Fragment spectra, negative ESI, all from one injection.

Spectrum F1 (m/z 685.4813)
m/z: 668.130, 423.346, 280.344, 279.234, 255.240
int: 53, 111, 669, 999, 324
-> Ion C38H70O8P-, likely [M-H]- of C38H71O8P; structure open. RT = 87.4 min Energy setting: 35.

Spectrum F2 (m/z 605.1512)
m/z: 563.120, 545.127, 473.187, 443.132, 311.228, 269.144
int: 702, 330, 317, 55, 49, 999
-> Ion formula probably C28H29O15-. This scan alone may not settle the call. Much of the strong signal is not assigned to this ion. RT = 86.7 min Energy setting: 35.

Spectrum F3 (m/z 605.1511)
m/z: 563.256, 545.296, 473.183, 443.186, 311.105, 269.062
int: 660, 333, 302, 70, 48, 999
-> Ion formula probably C28H29O15-. This scan alone may not settle the call. RT = 87.3 min Energy setting: 35.

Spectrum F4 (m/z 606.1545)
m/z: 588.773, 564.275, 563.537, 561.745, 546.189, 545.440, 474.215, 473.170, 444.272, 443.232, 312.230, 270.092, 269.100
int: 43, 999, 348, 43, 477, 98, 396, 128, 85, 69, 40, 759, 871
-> Ion formula probably C28H29O15-. The selected precursor is its M+1 isotope peak. RT = 86.7 min Energy setting: 35.

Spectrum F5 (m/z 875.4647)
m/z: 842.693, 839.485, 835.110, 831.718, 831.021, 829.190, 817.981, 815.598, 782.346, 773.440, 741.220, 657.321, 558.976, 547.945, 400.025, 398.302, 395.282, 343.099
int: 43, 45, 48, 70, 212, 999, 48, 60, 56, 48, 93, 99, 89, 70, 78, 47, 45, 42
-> Ion formula probably C43H71O18-. This scan alone may not settle the call. Much of the strong signal is not assigned to this ion. RT = 85.9 min Energy setting: 35.

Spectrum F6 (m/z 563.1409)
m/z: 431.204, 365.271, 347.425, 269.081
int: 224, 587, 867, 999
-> Ion formula probably C26H27O14-. This scan alone may not settle the call. Much of the strong signal is not assigned to this ion. RT = 87.8 min Energy setting: 35.

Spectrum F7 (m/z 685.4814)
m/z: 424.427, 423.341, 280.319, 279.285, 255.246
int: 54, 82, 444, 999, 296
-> Ion formula probably C38H70O8P-. This scan alone may not settle the call. Much of the strong signal is not assigned to this ion. RT = 88.0 min Energy setting: 35.

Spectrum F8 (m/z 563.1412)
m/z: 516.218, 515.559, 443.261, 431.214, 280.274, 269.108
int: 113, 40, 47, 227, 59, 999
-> Ion formula probably C26H27O14-. This scan alone may not settle the call. Much of the strong signal is not assigned to this ion. RT = 86.5 min Energy setting: 35.

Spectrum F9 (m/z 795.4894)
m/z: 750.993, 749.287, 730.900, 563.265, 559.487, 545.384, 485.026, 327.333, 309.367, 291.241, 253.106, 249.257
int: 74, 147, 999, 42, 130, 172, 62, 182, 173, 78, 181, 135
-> Ion formula probably C43H71O13-. This scan alone may not settle the call. Much of the strong signal is not assigned to this ion. RT = 86.0 min Energy setting: 35.

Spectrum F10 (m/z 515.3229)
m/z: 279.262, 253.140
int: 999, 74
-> Ion formula probably C27H47O9-. This scan alone may not settle the call. Much of the strong signal is not assigned to this ion. RT = 86.2 min Energy setting: 35.

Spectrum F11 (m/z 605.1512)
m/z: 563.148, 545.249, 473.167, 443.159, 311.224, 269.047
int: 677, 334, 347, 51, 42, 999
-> Ion formula probably C28H29O15-. This scan alone may not settle the call. Much of the strong signal is not assigned to this ion. RT = 87.7 min Energy setting: 35.

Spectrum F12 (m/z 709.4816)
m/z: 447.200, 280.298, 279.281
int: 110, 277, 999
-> Ion formula probably C40H70O8P-. This scan alone may not settle the call. Much of the strong signal is not assigned to this ion. RT = 87.2 min Energy setting: 35.

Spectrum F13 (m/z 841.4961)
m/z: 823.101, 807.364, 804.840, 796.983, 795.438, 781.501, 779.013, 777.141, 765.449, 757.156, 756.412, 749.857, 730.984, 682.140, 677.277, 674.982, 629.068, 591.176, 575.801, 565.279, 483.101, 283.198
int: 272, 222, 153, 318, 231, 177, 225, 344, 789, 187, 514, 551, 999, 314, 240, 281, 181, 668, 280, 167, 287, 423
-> Ion formula probably C44H73O15-. Another ion of the same compound would help confirm this. Much of the strong signal is not assigned to this ion. RT = 85.9 min Energy setting: 35.

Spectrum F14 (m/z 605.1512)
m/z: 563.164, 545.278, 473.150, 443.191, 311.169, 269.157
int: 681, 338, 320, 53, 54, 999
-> Ion formula probably C28H29O15-. This scan alone may not settle the call. Much of the strong signal is not assigned to this ion. RT = 86.3 min Energy setting: 35.

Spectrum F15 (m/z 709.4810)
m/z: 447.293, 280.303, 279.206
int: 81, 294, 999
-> Ion formula probably C40H70O8P-. This scan alone may not settle the call. Much of the strong signal is not assigned to this ion. RT = 86.3 min Energy setting: 35.

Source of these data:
Listed for the study as a whole: Petroselinum crispum, blank sample
Mass spectrometer: LTQ-FT (Thermo Fisher Scientific)
Run details: tissue: shoot; organism: Petroselinum crispum; cultivar: Paramount; treatment: greenhouse grown, 15N labeled
Title: LC-MS analysis of parsley
Accession: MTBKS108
